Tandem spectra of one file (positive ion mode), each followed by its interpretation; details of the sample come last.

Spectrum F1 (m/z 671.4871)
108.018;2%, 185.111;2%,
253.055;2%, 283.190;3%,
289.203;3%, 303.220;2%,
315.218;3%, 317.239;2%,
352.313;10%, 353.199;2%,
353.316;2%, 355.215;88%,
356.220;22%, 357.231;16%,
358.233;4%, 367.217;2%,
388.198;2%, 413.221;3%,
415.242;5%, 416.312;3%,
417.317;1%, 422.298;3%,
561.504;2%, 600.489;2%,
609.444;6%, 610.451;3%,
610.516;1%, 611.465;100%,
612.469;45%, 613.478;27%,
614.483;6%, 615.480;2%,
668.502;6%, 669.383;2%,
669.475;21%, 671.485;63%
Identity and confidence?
Mass differences fit C2H4O2 to 611.465. [M+Na]+ of C39H68O7; a weak lead is Uvaricin, CCCCCCCCCCC(OC(C)=O)C1CCC(C2CCC(C(O)CCCCCCCCCCCCC3=CC(C)OC3=O)O2)O1 or something close to it. Eluted at 10.1 min.

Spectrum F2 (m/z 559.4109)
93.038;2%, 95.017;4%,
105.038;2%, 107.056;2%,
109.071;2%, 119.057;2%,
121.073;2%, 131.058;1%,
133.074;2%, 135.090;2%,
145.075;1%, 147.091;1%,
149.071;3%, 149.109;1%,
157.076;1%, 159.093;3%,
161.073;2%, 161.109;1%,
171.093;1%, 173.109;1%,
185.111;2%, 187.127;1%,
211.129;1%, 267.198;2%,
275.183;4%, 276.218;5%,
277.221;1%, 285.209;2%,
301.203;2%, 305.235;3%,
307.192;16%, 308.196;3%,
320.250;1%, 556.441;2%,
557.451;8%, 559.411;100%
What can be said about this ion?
Fragments with one fitting formula: 157.076 C10H9N2+. Eluted at 10.3 min.

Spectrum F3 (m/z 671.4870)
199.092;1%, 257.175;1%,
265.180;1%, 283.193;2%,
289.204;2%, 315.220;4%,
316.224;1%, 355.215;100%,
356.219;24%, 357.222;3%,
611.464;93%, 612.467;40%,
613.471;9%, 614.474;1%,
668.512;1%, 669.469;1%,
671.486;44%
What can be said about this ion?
Mass differences fit C2H4O2 to 611.464. Tentative composition C39H68NaO7+. Eluted at 10.0 min.

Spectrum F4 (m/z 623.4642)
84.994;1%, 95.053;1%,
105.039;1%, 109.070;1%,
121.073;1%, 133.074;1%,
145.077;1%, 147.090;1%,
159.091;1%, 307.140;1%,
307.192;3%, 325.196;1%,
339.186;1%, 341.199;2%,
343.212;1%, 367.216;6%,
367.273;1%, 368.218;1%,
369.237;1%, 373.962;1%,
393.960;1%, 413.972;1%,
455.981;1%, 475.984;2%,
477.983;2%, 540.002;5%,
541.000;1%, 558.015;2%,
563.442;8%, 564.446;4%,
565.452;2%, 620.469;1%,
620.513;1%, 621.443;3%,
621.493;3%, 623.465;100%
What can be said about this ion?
Mass differences fit C2H4O2 to 563.442. Eluted at 10.7 min.

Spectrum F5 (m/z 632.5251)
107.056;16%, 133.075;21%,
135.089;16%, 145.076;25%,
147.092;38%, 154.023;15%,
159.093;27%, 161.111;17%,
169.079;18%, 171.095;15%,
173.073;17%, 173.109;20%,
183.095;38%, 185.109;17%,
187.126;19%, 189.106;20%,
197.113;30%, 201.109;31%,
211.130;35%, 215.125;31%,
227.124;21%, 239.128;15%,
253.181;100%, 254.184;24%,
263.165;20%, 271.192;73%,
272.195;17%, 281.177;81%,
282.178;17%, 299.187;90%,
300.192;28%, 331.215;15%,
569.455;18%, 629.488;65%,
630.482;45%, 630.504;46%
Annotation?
Fragments with one fitting formula: 145.076 C9H9N2+. Eluted at 10.6 min.

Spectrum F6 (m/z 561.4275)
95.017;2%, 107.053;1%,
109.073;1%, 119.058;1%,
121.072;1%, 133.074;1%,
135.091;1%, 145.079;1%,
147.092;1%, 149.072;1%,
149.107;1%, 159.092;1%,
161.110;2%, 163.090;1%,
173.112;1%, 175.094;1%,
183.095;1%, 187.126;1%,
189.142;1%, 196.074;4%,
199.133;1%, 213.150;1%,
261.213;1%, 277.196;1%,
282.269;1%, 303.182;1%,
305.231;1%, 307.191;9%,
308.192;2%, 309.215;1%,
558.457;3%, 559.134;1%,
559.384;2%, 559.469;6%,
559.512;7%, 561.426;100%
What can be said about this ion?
Fragments with one fitting formula: 149.107 C9H13N2+, 135.091 C8H11N2+. Eluted at 10.6 min.

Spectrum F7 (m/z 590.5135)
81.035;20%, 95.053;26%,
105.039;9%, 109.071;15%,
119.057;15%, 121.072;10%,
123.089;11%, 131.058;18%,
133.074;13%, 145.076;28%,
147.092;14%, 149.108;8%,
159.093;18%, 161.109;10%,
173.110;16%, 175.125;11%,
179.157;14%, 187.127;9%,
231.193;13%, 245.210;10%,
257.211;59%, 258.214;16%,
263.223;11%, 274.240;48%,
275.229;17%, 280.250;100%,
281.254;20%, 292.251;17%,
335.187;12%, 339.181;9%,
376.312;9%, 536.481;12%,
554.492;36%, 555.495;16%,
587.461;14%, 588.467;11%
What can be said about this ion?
Mass differences fit 2 H2O to 554.492, 3 H2O to 536.481. Fragments with one fitting formula: 149.108 C9H13N2+, 145.076 C9H9N2+. Eluted at 10.1 min.

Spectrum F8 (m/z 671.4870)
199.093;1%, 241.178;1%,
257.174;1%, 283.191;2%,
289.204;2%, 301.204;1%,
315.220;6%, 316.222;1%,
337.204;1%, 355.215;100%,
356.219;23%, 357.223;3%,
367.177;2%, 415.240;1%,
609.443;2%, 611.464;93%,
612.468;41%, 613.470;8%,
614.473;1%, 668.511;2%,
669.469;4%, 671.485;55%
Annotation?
Mass differences fit C2H4O2 to 611.464. Tentative composition C39H68NaO7+. Eluted at 10.0 min.

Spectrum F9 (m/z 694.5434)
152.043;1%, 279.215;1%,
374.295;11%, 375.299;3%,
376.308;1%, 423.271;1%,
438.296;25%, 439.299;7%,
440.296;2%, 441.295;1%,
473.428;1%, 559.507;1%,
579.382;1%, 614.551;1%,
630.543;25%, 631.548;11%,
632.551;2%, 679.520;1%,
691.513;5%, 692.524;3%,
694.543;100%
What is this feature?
Likely inorganic or metal-containing ion. This scan alone may not settle the call. Estimated probability 0.77. Eluted at 10.7 min.

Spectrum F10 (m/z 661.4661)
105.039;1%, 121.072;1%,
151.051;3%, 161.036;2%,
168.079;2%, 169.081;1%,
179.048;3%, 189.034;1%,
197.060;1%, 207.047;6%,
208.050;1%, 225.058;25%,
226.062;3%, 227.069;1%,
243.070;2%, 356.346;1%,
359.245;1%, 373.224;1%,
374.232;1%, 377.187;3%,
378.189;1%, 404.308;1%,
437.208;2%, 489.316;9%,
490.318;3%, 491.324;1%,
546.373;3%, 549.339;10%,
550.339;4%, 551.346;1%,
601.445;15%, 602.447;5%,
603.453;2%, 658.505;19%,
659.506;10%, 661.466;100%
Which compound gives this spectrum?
Mass differences fit C2H4O2 to 601.445. Tentative composition C37H66NaO8+. Eluted at 10.2 min.

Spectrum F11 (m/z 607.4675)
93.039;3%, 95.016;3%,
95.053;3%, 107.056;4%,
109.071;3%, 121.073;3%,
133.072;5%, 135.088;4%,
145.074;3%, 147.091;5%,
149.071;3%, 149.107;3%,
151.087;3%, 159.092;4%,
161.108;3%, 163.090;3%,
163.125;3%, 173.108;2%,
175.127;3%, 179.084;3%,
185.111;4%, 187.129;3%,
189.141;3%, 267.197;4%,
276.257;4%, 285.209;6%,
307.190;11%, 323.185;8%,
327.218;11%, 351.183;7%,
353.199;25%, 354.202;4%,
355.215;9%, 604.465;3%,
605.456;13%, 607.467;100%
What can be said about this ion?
Fragments with one fitting formula: 173.108 C11H13N2+, 161.108 C10H13N2+, 151.087 C8H11N2O+, 149.107 C9H13N2+. Eluted at 10.5 min.

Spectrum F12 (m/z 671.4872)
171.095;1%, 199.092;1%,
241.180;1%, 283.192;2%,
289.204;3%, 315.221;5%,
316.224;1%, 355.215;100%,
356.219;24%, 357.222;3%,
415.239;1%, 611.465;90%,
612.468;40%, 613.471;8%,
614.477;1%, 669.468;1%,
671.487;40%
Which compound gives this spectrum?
Mass differences fit C2H4O2 to 611.465. Tentative composition C39H68NaO7+. Eluted at 10.0 min.

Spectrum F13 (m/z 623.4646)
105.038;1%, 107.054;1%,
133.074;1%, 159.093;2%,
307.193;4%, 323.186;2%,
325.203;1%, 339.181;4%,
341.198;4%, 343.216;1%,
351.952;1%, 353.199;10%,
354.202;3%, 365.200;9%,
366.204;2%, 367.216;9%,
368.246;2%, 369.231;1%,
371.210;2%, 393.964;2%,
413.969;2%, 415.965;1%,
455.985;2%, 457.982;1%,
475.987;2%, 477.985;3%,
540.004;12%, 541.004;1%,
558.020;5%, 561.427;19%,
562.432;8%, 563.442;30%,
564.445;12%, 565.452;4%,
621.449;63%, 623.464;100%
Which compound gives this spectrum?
Mass differences fit C2H4O2 to 563.442. Ranked ion formulas (unconfirmed): C35H63N2O7+ (score 0.18, explains 52%). Eluted at 10.4 min.

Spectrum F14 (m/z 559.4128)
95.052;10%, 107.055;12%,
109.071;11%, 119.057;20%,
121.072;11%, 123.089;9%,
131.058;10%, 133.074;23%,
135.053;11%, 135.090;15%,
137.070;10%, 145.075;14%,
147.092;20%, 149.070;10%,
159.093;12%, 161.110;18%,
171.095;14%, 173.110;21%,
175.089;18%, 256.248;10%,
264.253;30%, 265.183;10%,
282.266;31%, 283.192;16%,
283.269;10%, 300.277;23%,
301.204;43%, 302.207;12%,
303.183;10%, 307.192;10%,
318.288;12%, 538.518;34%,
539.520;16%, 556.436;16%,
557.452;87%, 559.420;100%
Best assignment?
Fragments with one fitting formula: 145.075 C9H9N2+. Eluted at 10.2 min.

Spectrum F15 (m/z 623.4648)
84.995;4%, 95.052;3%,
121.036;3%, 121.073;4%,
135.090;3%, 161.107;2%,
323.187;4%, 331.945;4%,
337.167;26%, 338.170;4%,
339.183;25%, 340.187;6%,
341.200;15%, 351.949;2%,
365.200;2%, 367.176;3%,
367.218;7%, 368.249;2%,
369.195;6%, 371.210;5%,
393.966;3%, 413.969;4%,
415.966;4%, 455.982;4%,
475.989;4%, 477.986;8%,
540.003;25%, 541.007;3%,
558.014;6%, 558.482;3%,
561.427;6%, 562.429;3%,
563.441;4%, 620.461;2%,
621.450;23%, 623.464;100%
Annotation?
Mass differences fit C2H4O2 to 563.441. Fragments with one fitting formula: 161.107 C10H13N2+. Eluted at 10.2 min.

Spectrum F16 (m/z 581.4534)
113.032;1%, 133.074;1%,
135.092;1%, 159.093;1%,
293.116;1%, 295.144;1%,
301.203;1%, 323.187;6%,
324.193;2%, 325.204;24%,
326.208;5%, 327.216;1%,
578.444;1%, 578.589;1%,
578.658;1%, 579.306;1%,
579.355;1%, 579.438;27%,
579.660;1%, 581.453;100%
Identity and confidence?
Ranked ion formulas (unconfirmed): C33H61N2O6+ (score 0.48, explains 50%). Eluted at 10.6 min.

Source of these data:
Organism or sample type: Sarcophyton glaucum
Acquired on: maXis
Preparation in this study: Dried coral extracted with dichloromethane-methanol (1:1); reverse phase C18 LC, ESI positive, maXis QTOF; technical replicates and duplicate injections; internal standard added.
Setting: Short Drop-Off
Method: C18 reverse phase, ESI positive, maXis
Extract: dichloromethane-methanol (1:1)
Latitude and longitude as deposited: 7.27 N, 134.53 E
Material: soft coral crude extract
Strain: S. glaucum clade F
Title: Sarcophyton coral samples from Palau
Keywords: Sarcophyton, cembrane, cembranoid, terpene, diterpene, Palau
